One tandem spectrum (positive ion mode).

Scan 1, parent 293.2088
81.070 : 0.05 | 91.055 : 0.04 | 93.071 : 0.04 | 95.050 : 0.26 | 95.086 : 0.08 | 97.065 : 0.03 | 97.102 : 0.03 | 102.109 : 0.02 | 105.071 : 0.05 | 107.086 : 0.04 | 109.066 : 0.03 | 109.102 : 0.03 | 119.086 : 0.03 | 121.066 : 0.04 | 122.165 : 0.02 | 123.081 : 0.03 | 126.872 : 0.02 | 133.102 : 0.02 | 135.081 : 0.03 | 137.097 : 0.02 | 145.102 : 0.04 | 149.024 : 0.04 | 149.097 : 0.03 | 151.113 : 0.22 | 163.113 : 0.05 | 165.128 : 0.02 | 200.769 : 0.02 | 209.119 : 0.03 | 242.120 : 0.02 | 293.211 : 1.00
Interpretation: Low-mass fragments fit 97.065 C6H9O+, 95.086 C7H11+, 93.071 C7H9+, 91.055 C7H7+, 81.070 C6H9+. It comes off at 10.0 min.

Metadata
Instrument: Thermo Fusion
Run type: standard
Material: metabolite standards
Dataset: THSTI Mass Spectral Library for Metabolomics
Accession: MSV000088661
